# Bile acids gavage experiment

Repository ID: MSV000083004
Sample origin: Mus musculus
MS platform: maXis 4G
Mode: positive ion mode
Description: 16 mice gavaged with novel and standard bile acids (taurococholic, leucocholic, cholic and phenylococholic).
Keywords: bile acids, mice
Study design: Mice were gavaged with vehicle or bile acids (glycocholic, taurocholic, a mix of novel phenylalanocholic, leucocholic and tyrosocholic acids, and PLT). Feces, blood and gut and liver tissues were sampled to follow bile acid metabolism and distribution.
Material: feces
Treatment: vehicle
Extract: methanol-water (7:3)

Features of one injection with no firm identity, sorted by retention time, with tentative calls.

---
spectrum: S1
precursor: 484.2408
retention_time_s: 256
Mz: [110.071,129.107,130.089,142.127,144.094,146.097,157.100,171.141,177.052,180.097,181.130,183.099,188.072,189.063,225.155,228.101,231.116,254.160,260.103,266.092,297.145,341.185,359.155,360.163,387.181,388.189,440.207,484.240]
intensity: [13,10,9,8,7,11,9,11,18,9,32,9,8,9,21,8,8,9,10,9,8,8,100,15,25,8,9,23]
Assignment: Best ion formula, uncertain: C26H34N3O6+. The call may need more than this one scan.

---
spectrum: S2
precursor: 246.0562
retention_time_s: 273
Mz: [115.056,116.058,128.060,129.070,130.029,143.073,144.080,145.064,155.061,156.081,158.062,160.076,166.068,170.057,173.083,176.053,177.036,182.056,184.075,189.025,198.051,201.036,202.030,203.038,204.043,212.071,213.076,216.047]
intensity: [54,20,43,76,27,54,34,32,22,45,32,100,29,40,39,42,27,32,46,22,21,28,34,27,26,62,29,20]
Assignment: Ranked ion formulas (unconfirmed): C13H12NO2S+ (57% of fragment height). If C13H12NO2S+: main product ions: 216.047 C12H10NOS+, 212.071 C13H10NO2+, 201.036 C12H9OS+, 177.036 C10H9OS+, 176.053 C10H10NS+, 160.076 C10H10NO+, 156.081 C11H10N+, 145.064 C10H9O+, 144.080 C10H10N+, 129.070 C10H9+. Losses from the precursor: CH2O to 216.047, H2S to 212.071, CH3NO to 201.036.

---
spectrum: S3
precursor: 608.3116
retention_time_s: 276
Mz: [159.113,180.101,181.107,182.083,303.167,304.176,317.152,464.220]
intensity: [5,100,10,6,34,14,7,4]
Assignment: Likely formula C33H42N4O7 ([M+H]+, ion C33H43N4O7+). Likely class: Tetrapyrroles and derivatives. What was isolated is the M+1 isotope of that ion.

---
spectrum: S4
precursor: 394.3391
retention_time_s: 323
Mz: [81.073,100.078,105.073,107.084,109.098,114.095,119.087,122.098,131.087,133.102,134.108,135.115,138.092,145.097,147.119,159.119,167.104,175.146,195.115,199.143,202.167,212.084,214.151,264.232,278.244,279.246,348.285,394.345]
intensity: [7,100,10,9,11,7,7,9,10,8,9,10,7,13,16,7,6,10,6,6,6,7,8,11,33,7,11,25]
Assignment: Fragments with one fitting formula: 145.097 C6H13N2O2+.

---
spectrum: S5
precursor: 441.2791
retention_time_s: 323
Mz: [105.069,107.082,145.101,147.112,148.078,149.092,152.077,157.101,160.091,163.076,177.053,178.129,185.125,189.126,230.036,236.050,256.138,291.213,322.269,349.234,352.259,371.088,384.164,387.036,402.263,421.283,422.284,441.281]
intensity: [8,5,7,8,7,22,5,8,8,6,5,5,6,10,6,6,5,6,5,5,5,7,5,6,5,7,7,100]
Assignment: Fragments with one fitting formula: 157.101 C12H13+, 149.092 C5H13N2O3+, 145.101 C11H13+, 107.082 C3H11N2O2+, 105.069 C8H9+.

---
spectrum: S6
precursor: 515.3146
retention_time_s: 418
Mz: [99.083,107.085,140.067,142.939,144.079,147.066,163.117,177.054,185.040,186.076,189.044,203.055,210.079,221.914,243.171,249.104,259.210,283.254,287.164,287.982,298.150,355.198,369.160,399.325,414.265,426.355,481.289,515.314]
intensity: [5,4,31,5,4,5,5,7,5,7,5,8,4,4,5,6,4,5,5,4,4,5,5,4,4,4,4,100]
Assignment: Fragments with one fitting formula: 107.085 C8H11+.

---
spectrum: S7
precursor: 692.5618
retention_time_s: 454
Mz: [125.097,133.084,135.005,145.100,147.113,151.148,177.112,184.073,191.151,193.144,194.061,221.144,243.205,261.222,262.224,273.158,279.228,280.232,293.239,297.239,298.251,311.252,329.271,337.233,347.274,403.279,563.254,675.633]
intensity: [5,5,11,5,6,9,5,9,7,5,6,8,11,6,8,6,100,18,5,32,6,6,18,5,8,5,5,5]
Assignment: Fragments with one fitting formula: 151.148 C11H19+, 147.113 C6H15N2O2+.

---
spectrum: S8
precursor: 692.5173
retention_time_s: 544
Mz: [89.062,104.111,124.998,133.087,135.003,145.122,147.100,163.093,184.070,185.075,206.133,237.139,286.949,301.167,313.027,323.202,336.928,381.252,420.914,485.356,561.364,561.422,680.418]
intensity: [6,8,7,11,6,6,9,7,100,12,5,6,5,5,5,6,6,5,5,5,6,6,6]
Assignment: Composition C37H75NO8P+; not identified further.
